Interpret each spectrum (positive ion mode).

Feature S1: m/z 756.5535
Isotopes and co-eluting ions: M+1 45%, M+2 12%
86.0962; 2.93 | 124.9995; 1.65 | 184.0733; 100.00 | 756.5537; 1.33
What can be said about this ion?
Likely formula C42H78NO8P ([M+H]+, ion C42H79NO8P+). Likely class: Glycerophospholipids. Observed at 582 s. Energy setting: 30.
Assigned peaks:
m/z 756.5537 C42H79NO8P+ (precursor)
m/z 184.0733 C5H15NO4P+

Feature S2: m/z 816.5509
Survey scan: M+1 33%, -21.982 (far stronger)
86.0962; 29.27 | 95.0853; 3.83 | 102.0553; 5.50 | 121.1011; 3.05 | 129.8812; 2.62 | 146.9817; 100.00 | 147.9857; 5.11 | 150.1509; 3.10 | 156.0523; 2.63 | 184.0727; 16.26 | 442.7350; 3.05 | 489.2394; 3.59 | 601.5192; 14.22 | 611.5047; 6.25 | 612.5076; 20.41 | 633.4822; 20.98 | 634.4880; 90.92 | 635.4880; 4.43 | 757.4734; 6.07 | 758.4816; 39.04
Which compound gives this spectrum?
Likely formula C45H80NO8P ([M+Na]+, ion C45H80NNaO8P+). A better scan would help confirm this. Observed at 582 s. Energy setting: 30.
Assigned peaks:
m/z 633.4822 C33H71NaO7P+
m/z 612.5076 C34H72NNaO4P+
m/z 601.5192 C39H69O4+
m/z 146.9817 C2H5NaO4P+
m/z 102.0553 C4H8NO2+
m/z 86.0962 C5H12N+

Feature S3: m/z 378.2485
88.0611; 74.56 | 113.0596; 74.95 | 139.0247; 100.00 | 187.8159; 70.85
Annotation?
Ion formula C18H36NO7+; adduct and structure open. A better scan would help confirm this. The spectrum may be mixed. Observed at 583 s. Energy setting: 30.

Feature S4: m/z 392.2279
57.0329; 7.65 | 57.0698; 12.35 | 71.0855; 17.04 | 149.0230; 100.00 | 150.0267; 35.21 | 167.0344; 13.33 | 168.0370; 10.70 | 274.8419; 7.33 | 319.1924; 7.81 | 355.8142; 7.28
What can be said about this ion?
Tentative composition C18H34NO8+. The call may need more than this one scan. The spectrum may be mixed. Observed at 584 s. Energy setting: 30.
Assigned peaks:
m/z 167.0344 C8H7O4+
m/z 149.0230 C8H5O3+
m/z 71.0855 C5H11+
m/z 57.0698 C4H9+
m/z 57.0329 C3H5O+

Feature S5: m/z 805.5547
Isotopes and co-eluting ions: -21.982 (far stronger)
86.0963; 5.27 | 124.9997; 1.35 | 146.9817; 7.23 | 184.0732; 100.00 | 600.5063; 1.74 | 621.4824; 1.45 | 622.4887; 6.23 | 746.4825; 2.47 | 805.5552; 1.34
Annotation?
Ion formula C44H80NNaO8P+; adduct and structure open. The selected precursor is its M+1 isotope peak. Observed at 585 s. Energy setting: 30.

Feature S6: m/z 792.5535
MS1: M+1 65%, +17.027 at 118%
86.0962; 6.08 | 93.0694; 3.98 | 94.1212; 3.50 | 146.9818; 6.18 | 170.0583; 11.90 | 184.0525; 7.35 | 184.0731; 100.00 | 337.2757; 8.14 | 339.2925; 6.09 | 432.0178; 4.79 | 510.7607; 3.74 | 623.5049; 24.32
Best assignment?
Likely formula C45H78NO8P ([M+H]+, ion C45H79NO8P+). Observed at 585 s. Energy setting: 30.
Ranked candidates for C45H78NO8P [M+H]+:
PE-NMe2(18:2(9Z,12Z)/20:4(5Z,8Z,11Z,14Z)), CCCCCC=CCC=CCC=CCC=CCCCC(=O)OC(COC(=O)CCCCCCCC=CCC=CCCCCC)COP(=O)(O)OCCN(C)C, p=25%
PE-NMe2(20:4(5Z,8Z,11Z,14Z)/18:2(9Z,12Z)), CCCCCC=CCC=CCC=CCC=CCCCC(=O)OCC(COP(=O)(O)OCCN(C)C)OC(=O)CCCCCCCC=CCC=CCCCCC, p=23%
not listed, p=52%
Assigned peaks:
m/z 623.5049 C44H65NO+•
m/z 184.0731 C5H15NO4P+
m/z 170.0583 C4H13NO4P+
m/z 86.0962 C5H12N+

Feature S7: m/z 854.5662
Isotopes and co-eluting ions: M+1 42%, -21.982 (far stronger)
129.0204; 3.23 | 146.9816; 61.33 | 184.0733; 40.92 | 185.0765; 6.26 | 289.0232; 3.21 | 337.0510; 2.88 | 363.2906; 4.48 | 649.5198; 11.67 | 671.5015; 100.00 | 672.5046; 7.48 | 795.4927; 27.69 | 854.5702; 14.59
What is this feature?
Likely formula C48H82NO8P ([M+Na]+, ion C48H82NNaO8P+). Likely class: Glycerophospholipids. Observed at 586 s. Energy setting: 30.
Assigned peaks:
m/z 854.5702 C48H82NNaO8P+ (precursor)
m/z 795.4927 C45H73NaO8P+ (C3H9N lost)
m/z 146.9816 C2H5NaO4P+

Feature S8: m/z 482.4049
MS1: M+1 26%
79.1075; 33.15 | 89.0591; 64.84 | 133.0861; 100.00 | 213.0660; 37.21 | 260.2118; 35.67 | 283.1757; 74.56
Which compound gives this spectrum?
[M+NH4]+ of C25H52O7; a weak lead is CCCCCCCCCCCCCOCCOCCOCCOCCOCCOCCO or something close to it. Observed at 586 s. Energy setting: 30.

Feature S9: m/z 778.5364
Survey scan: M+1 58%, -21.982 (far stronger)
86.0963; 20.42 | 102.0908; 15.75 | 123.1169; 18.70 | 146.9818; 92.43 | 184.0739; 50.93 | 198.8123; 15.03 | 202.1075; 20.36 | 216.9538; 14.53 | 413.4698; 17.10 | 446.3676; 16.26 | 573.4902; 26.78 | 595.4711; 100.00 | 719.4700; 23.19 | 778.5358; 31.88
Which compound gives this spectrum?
Tentative composition C42H78NNaO8P+. Observed at 586 s. Energy setting: 30.
Assigned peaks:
m/z 778.5358 C42H78NNaO8P+ (precursor)
m/z 595.4711 C39H63O4+
m/z 573.4902 C40H63NO+•
m/z 202.1075 C9H16NO4+
m/z 146.9818 C2H5NaO4P+
m/z 123.1169 C9H15+
m/z 102.0908 C5H12NO+
m/z 86.0963 C5H12N+

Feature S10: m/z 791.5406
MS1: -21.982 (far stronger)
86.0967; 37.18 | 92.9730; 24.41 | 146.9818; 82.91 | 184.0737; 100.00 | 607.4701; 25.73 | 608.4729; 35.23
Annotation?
Tentatively the lipid PE 40:7 (C45H76NO8P, [M+H]+). The selected precursor is its M+1 isotope peak. Observed at 586 s. Energy setting: 30.

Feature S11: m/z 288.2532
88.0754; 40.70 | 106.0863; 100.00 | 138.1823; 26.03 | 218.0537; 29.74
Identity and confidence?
[M+H]+ of C16H33NO3; a weak lead is Lauryl diethanolamide, CCCCCCCCCCCC(=O)N(CCO)CCO or something close to it. The spectrum may be mixed. Observed at 586 s. Energy setting: 30.
Ranked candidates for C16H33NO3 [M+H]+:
Lauryl diethanolamide, CCCCCCCCCCCC(=O)N(CCO)CCO, p=32%
not listed, p=68%
Assigned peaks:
m/z 106.0863 C4H12NO2+
m/z 88.0754 C4H10NO+

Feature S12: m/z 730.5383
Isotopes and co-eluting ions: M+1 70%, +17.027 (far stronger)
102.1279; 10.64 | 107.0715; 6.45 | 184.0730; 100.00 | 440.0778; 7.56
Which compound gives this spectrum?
Likely formula C40H76NO8P ([M+H]+, ion C40H77NO8P+). Likely class: Glycerophospholipids. Observed at 586 s. Energy setting: 30.
Assigned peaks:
m/z 184.0730 C5H15NO4P+
m/z 102.1279 C6H16N+

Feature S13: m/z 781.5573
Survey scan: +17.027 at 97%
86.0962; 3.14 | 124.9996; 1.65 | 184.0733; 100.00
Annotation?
Lipid PC 36:5 (C44H78NO8P, [M+H]+); chains and positions are not fixed. The selected precursor is its M+1 isotope peak. Observed at 587 s. Energy setting: 30.

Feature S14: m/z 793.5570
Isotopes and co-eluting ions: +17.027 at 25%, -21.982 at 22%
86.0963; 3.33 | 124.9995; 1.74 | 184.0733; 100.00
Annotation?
[M+H]+ of C45H78NO8P; a weak lead is PE-NMe2(20:5(5Z,8Z,11Z,14Z,17Z)/18:1(11Z)), CCC=CCC=CCC=CCC=CCC=CCCCC(=O)OCC(COP(=O)(O)OCCN(C)C)OC(=O)CCCCCCCCCC=CCCCCCC or something close to it. Likely class: Glycerophospholipids. The selected precursor is its M+1 isotope peak. Observed at 587 s. Energy setting: 30.

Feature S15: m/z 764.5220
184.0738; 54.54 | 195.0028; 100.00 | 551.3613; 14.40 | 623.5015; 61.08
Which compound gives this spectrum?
Tentative composition C43H75NO8P+. The spectrum may be mixed. Observed at 587 s. Energy setting: 30.
Assigned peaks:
m/z 623.5015 C41H67O4+
m/z 184.0738 C5H15NO4P+

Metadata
Source: Caenorhabditis elegans
MS platform: Thermo Orbitrap ID-X Tribrid
Material: whole worms (day 1 adults)
Genotype: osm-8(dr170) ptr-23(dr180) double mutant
Medium: NGM plates with OP50, 51 mM NaCl
Time: day 1 adult
Method: positive mode lipidomics, C18
Sample: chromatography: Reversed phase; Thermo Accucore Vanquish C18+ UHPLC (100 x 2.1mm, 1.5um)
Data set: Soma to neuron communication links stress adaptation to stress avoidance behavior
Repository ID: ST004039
